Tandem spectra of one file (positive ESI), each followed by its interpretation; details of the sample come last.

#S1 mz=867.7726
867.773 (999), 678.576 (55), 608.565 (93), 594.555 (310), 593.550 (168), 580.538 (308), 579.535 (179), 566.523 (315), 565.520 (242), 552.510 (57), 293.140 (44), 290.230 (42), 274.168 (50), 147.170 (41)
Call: Unassigned. The spectrum may be mixed. Retention time: 13.6 min. Collision energy 35.

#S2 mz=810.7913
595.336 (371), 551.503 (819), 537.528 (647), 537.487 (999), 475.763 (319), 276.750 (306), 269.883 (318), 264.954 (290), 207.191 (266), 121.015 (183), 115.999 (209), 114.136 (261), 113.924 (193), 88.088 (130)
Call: Ion formula probably C51H104NO5+. Some main peaks are unassigned, so the spectrum may be mixed. Retention time: 13.6 min. Collision energy 35.

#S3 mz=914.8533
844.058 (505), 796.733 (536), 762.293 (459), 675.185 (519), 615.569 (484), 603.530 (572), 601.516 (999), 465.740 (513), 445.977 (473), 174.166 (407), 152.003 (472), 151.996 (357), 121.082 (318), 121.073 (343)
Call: The ion is C59H112NO5+. This scan alone may not settle the call. Some main peaks are unassigned, so the spectrum may be mixed. Retention time: 13.6 min. Collision energy 35.

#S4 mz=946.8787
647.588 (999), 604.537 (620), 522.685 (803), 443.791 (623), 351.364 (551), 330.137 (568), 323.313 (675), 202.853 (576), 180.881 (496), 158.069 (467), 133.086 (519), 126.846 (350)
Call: Ion formula probably C60H116NO6+. Retention time: 13.6 min. Collision energy 35.

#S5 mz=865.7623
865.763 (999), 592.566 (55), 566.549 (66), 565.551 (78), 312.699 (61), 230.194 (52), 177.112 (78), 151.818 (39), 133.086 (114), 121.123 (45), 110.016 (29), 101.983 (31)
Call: The ion is C55H102NaO5+. This ion alone may not settle the call. The spectrum may be mixed. Retention time: 13.6 min. Collision energy 35.

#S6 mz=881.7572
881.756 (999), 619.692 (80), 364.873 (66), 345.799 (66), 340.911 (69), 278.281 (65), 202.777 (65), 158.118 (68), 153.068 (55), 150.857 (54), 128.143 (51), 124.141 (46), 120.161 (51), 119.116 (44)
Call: The ion is C55H102NaO6+. This scan alone may not settle the call. The spectrum may be mixed. Retention time: 13.6 min. Collision energy 35.

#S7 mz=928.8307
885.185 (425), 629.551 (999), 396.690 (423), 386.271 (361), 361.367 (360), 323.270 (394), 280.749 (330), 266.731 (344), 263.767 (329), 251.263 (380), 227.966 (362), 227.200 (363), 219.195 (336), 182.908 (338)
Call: The ion is C59H110NO6+. This scan alone may not settle the call. Some main peaks are unassigned, so the spectrum may be mixed. Retention time: 13.6 min. Collision energy 35.

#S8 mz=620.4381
620.439 (742, C32H62NO10+ precursor), 603.410 (999, C32H59O10+), 425.889 (400), 419.708 (324), 291.187 (387), 277.215 (787, C18H29O2+), 231.143 (342), 182.214 (386), 133.086 (921), 127.171 (308), 89.060 (902, C4H9O2+), 79.955 (328)
Call: Ion formula probably C32H62NO10+. Retention time: 13.6 min. Collision energy 35.
Candidates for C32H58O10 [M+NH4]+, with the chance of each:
- CCCCCCCCc1ccc(OCCOCCOCCOCCOCCOCCOCCOCCOCCO)cc1, p=0.38
- not listed, p=0.62

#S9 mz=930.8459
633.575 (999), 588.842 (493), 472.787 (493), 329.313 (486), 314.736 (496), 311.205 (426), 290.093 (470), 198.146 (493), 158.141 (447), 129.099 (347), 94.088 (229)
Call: Ion formula probably C59H112NO6+. This scan alone may not settle the call. Some main peaks are unassigned, so the spectrum may be mixed. Retention time: 13.6 min. Collision energy 35.

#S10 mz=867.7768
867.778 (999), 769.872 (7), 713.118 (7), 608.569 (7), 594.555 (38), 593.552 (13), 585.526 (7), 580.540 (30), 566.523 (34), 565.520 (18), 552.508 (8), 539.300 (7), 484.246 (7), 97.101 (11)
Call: Ion formula probably C55H104NaO5+. This ion alone may not settle the call. Retention time: 13.6 min. Collision energy 35.

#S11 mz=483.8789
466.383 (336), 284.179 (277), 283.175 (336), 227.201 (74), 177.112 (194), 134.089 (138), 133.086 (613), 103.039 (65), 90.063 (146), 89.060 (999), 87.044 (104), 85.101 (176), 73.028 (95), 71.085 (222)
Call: By mass alone: 103.039 C4H7O3+, 89.060 C4H9O2+, 87.044 C4H7O2+, 85.101 C6H13+, 73.028 C3H5O2+, 71.085 C5H11+. The spectrum may be mixed. Retention time: 13.6 min. Collision energy 35.

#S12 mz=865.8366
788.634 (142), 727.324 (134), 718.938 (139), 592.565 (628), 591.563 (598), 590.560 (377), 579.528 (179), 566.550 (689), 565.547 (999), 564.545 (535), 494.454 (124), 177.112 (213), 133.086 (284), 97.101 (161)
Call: By mass alone: 97.101 C7H13+. Retention time: 13.6 min. Collision energy 35.

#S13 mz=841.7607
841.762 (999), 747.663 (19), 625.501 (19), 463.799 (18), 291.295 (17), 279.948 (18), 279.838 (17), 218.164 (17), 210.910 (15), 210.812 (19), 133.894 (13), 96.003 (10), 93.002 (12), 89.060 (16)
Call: Ion formula probably C53H102NaO5+. This ion alone may not settle the call. Retention time: 13.6 min. Collision energy 35.

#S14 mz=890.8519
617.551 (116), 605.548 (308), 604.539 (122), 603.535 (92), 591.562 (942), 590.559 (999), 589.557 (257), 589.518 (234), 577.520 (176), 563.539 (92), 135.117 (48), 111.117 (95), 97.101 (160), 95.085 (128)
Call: The ion is C57H112NO5+. This scan alone may not settle the call. Retention time: 13.6 min. Collision energy 35.

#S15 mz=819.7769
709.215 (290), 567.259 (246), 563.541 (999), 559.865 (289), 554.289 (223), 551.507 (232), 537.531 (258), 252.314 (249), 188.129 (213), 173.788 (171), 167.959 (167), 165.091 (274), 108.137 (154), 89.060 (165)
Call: Ion formula probably C53H103O5+. This scan alone may not settle the call. Some main peaks are unassigned, so the spectrum may be mixed. Retention time: 13.6 min. Collision energy 35.

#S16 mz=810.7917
708.812 (100), 682.129 (92), 565.557 (146, C37H73O3+), 553.250 (94), 551.504 (332), 537.526 (999, C35H69O3+), 537.485 (141), 528.763 (81), 523.472 (223), 362.713 (93), 173.185 (73), 142.170 (74), 128.151 (69), 109.101 (73, C8H13+)
Call: Ion formula probably C51H104NO5+. Retention time: 13.6 min. Collision energy 35.

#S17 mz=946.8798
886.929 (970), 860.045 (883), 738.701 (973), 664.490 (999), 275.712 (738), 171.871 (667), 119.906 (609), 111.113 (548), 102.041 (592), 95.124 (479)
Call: Ion formula probably C60H116NO6+. Some main peaks are unassigned, so the spectrum may be mixed. Retention time: 13.6 min. Collision energy 35.

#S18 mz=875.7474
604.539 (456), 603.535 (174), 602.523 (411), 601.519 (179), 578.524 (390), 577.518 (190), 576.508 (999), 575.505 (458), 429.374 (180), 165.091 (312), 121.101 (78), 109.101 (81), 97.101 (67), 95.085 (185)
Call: By mass alone: 121.101 C9H13+, 109.101 C8H13+, 97.101 C7H13+, 95.085 C7H11+. Retention time: 13.6 min. Collision energy 35.

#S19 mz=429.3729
429.371 (512, C29H49O2+ precursor), 165.091 (999, C10H13O2+), 121.069 (370), 121.064 (486, C8H9O+)
Call: Ion formula probably C29H49O2+. This scan alone may not settle the call. Retention time: 13.6 min. Collision energy 35.

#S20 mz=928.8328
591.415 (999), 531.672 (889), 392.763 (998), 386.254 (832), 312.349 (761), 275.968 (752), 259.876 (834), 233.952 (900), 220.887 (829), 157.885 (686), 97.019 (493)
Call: Ion formula probably C59H110NO6+. Some main peaks are unassigned, so the spectrum may be mixed. Retention time: 13.7 min. Collision energy 35.

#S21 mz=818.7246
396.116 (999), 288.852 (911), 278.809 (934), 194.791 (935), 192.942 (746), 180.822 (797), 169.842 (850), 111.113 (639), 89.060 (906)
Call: Ion formula probably C51H96NO6+. Some main peaks are unassigned, so the spectrum may be mixed. Retention time: 13.7 min. Collision energy 35.

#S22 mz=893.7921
893.793 (999, C57H106NaO5+ precursor), 620.571 (178), 619.565 (67), 606.555 (332), 605.551 (158, C39H73O4+), 594.555 (403), 593.551 (173, C38H73O4+), 592.539 (373), 591.535 (206, C38H71O4+), 580.538 (35), 578.524 (105), 577.519 (44, C37H69O4+), 109.101 (43, C8H13+), 95.085 (59, C7H11+)
Call: The ion is C57H106NaO5+. Class: Glycerolipids. This ion alone may not settle the call. The spectrum may be mixed. Retention time: 13.7 min. Collision energy 35.

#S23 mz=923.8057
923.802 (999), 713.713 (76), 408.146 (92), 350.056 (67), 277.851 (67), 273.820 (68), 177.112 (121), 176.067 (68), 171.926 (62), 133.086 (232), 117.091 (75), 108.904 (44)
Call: By mass alone: 117.091 C6H13O2+. The spectrum may be mixed. Retention time: 13.7 min. Collision energy 35.

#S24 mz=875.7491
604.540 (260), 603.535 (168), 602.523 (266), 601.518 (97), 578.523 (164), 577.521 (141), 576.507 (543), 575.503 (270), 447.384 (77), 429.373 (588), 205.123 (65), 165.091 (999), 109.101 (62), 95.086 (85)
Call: By mass alone: 109.101 C8H13+, 95.086 C7H11+. The spectrum may be mixed. Retention time: 13.7 min. Collision energy 35.

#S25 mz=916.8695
898.896 (332), 689.947 (233), 641.596 (222), 634.651 (585, C42H84NO2+), 618.483 (221), 617.551 (999, C40H73O4+), 616.574 (284), 603.537 (707, C39H71O4+), 589.558 (426), 493.104 (211), 368.389 (236, C24H50NO+), 286.836 (209), 264.269 (658, C18H34N+), 214.913 (209)
Call: Ion formula probably C59H114NO5+. Retention time: 13.7 min. Collision energy 35.

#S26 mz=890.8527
619.566 (431, C40H75O4+), 607.564 (77, C39H75O4+), 605.551 (750, C39H73O4+), 593.551 (999, C38H73O4+), 591.535 (965, C38H71O4+), 579.535 (139, C37H71O4+), 577.519 (311, C37H69O4+), 501.977 (49), 241.216 (57, C15H29O2+), 133.086 (68), 123.117 (49, C9H15+), 109.101 (78, C8H13+), 97.101 (58, C7H13+), 95.085 (123, C7H11+)
Call: Ion formula probably C57H112NO5+. Retention time: 13.7 min. Collision energy 35.

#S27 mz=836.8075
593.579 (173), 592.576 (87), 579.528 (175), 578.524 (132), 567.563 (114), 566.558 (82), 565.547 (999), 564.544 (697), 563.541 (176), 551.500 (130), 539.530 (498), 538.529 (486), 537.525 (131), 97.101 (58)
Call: The ion is C53H106NO5+. Retention time: 13.7 min. Collision energy 35.

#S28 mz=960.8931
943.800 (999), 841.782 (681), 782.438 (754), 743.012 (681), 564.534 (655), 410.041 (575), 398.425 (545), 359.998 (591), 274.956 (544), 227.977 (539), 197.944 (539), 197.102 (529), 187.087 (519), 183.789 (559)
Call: Ion formula probably C61H118NO6+. This scan alone may not settle the call. Some main peaks are unassigned, so the spectrum may be mixed. Retention time: 13.7 min. Collision energy 35.

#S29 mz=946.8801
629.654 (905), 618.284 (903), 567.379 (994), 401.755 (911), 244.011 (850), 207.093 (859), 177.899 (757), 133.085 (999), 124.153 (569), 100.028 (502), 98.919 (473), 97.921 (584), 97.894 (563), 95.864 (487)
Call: Ion formula probably C60H116NO6+. Retention time: 13.7 min. Collision energy 35.

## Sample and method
Organism or sample type: Homo sapiens
Instrument: Obitrap ID-X Tribrid
Clinical group: deceased body donor
Method: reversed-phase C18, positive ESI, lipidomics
Decomposition stage: Fresh
Time: 2-10 days (fresh, pre-placement)
Material: tibial bone
Title: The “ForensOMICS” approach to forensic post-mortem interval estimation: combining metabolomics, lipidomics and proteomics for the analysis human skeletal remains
